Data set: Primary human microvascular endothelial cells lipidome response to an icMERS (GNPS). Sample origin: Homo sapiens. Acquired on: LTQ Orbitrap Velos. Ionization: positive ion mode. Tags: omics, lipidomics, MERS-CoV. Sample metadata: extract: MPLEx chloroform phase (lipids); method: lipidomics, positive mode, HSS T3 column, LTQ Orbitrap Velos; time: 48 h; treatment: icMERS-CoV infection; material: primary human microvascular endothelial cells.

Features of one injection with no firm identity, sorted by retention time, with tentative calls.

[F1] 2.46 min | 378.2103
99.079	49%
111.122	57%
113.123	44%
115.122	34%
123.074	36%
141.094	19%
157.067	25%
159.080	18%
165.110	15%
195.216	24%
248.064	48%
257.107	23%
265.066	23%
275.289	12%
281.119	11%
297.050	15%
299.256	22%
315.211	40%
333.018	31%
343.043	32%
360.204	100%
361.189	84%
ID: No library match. Formula: undetermined. By mass alone: 115.122 C6H15N2+.

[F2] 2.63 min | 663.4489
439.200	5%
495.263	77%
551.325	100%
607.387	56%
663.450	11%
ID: Likely Tris(2,4-di-tert-butylphenyl)phosphate, CC(C)(C)c1ccc(OP(=O)(Oc2ccc(C(C)(C)C)cc2C(C)(C)C)Oc2ccc(C(C)(C)C)cc2C(C)(C)C)c(C(C)(C)C)c1 or a close isomer (C42H63O4P, [M+H]+). Class: Organic phosphoric acids and derivatives. (p = 0.75).
Chance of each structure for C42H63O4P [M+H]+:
- Tris(2,4-di-tert-butylphenyl)phosphate, CC(C)(C)c1ccc(OP(=O)(Oc2ccc(C(C)(C)C)cc2C(C)(C)C)Oc2ccc(C(C)(C)C)cc2C(C)(C)C)c(C(C)(C)C)c1: 40%
- tris(3,5-ditert-butylphenyl) phosphate, CC(C)(C)c1cc(OP(=O)(Oc2cc(C(C)(C)C)cc(C(C)(C)C)c2)Oc2cc(C(C)(C)C)cc(C(C)(C)C)c2)cc(C(C)(C)C)c1: 4%
- not listed: 56%

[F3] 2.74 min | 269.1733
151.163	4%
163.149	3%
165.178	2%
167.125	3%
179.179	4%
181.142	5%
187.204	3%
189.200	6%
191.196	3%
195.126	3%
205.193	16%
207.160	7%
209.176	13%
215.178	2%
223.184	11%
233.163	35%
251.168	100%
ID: Composition C15H25O4+; not identified further. A better scan would help confirm this. Much of the strong signal is not assigned to this ion.

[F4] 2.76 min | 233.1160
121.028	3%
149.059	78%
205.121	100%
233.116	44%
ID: Tentatively 5-(4-ethoxyphenyl)-3-methyl-5-oxopentanoic acid, CCOc1ccc(C(=O)CC(C)CC(=O)O)cc1 or a related isomer (C14H18O4, [M+H-H2O]+). (p = 0.52).
Chance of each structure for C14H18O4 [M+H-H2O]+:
- 5-(4-ethoxyphenyl)-3-methyl-5-oxopentanoic acid, CCOc1ccc(C(=O)CC(C)CC(=O)O)cc1: 30%
- not listed: 70%

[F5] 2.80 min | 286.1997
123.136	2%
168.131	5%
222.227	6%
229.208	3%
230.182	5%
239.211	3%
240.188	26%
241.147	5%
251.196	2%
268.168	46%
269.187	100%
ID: Best ion formula, uncertain: C15H28NO4+. A better scan would help confirm this. Much of the strong signal is not assigned to this ion.

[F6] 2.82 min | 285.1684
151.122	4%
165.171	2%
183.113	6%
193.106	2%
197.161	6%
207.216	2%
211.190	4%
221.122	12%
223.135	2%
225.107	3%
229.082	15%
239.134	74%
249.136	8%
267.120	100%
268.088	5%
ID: Composition C15H25O5+; not identified further. A better scan would help confirm this. Much of the strong signal is not assigned to this ion.

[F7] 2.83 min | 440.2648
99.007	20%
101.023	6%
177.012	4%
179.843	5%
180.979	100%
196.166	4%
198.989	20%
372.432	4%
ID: Likely Docusate, CCCCC(CC)COC(=O)CC(C(=O)OCC(CC)CCCC)S(=O)(=O)O or a close isomer (C20H38O7S, [M+NH4]+). (p = 0.84).
Chance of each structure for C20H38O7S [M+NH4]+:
- Docusate, CCCCC(CC)COC(=O)CC(C(=O)OCC(CC)CCCC)S(=O)(=O)O: 41%
- 1,4-dioctoxy-1,4-dioxobutane-2-sulfonic acid, CCCCCCCCOC(=O)CC(C(=O)OCCCCCCCC)S(=O)(=O)O: 8%
- CCCC(C)C(CC)OC(=O)CC(C(=O)OC(CC)C(C)CCC)S(=O)(=O)O: 6%
- 1,4-di(octan-2-yloxy)-1,4-dioxobutane-2-sulfonic acid, CCCCCCC(C)OC(=O)CC(C(=O)OC(C)CCCCCC)S(=O)(=O)O: 5%
- 1,4-di(octan-3-yloxy)-1,4-dioxobutane-2-sulfonic acid, CCCCCC(CC)OC(=O)CC(C(=O)OC(CC)CCCCC)S(=O)(=O)O: 4%
- not listed: 36%

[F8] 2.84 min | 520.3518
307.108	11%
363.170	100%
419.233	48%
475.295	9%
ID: Assigned ions: 419.233 C24H36O4P+, 363.170 C20H28O4P+. Ion C30H51NO4P+, likely [M+NH4]+ of C30H47O4P; structure open. (p = 0.75).
Chance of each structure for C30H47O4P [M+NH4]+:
- bis(2,4-ditert-butylphenyl) ethyl phosphate, CCOP(=O)(Oc1ccc(C(C)(C)C)cc1C(C)(C)C)Oc1ccc(C(C)(C)C)cc1C(C)(C)C: 43%
- not listed: 57%

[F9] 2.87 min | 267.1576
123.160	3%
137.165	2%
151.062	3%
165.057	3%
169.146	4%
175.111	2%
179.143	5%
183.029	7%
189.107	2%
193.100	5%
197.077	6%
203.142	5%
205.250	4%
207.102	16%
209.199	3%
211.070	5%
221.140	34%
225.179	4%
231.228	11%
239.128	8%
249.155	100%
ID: Composition C15H23O4+; not identified further. A better scan would help confirm this. Much of the strong signal is not assigned to this ion.

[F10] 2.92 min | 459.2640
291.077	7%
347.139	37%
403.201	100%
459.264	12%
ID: Fragment formulas: 403.201 C23H32O4P+, 347.139 C19H24O4P+. Best ion formula, uncertain: C27H40O4P+. (p = 0.54)

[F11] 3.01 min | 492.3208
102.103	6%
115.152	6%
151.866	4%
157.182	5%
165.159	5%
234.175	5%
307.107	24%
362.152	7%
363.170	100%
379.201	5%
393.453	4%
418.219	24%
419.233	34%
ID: Best ion formula, uncertain: C28H47NO4P+. Another ion of the same compound would help confirm this. (p = 0.68)

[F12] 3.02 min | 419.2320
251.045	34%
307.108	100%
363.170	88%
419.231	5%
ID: Tentatively CC(C)(C)c1ccc(OP(=O)(O)Oc2ccccc2C(C)(C)C)c(C(C)(C)C)c1 or a related isomer (C24H35O4P, [M+H]+). (p = 0.50).
Chance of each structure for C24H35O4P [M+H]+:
- CC(C)(C)c1ccc(OP(=O)(O)Oc2ccccc2C(C)(C)C)c(C(C)(C)C)c1: 20%
- CC(C)(C)c1ccc(OP(=O)(O)Oc2ccc(C(C)(C)C)cc2C(C)(C)C)cc1 (in silico): 5%
- not listed: 75%

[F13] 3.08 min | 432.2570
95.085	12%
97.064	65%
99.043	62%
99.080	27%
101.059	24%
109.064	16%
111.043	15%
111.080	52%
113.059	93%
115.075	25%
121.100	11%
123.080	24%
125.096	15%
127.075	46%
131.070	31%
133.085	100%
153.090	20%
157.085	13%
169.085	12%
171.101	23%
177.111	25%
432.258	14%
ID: Best ion formula, uncertain: C21H38NO8+. Another ion of the same compound would help confirm this. (p = 0.59)

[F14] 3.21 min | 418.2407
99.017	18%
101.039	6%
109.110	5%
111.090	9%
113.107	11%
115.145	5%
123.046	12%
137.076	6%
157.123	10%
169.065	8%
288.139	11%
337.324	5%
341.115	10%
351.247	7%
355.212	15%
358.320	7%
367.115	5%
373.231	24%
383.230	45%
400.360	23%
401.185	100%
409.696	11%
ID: Composition C20H36NO8+; not identified further. A better scan would help confirm this. Much of the strong signal is not assigned to this ion.

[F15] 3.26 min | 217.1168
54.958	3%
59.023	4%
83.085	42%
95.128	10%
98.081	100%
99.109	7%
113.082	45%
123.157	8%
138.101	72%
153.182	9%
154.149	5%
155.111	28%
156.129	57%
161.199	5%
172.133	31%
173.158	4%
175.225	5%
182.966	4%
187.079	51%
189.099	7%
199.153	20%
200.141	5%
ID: Best ion formula, uncertain: C9H17N2O4+.

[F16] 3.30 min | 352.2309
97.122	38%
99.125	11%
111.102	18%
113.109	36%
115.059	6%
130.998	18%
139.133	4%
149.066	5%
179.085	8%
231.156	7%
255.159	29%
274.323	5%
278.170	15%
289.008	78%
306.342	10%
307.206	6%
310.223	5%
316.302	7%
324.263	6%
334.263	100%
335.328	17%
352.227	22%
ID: Composition C16H34NO7+; not identified further. A better scan would help confirm this. Much of the strong signal is not assigned to this ion.

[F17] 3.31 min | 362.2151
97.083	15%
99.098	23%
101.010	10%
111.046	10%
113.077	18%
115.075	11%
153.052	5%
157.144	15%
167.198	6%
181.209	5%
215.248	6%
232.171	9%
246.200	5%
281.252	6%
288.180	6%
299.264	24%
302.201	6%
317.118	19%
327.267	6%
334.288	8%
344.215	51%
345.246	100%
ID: Best ion formula, uncertain: C17H32NO7+. A better scan would help confirm this. Much of the strong signal is not assigned to this ion.

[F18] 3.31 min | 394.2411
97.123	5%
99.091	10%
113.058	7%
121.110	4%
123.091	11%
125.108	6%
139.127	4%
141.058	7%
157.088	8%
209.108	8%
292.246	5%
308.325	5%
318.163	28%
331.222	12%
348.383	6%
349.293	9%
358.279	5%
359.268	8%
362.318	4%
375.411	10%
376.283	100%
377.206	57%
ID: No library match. Formula: undetermined. By mass alone: 123.091 C7H11N2+, 99.091 C5H11N2+.

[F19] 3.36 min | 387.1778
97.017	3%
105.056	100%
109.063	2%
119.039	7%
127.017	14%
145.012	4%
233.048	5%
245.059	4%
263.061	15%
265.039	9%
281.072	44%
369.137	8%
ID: Best ion formula, uncertain: C22H27O6+. A better scan would help confirm this.

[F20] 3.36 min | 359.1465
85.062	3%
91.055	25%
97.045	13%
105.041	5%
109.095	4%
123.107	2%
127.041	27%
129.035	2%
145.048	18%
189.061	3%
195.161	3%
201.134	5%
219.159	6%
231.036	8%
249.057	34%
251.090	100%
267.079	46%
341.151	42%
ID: Composition C20H23O6+; not identified further. A better scan would help confirm this. Much of the strong signal is not assigned to this ion.

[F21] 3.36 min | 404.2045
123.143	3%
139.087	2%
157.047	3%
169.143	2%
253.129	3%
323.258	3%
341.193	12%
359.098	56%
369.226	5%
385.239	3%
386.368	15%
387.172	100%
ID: Composition C22H30NO6+; not identified further. A better scan would help confirm this.

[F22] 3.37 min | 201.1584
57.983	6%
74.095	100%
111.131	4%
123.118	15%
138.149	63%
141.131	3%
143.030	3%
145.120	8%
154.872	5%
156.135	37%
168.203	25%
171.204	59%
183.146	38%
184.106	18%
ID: Composition C10H21N2O2+; not identified further. A better scan would help confirm this. Much of the strong signal is not assigned to this ion.
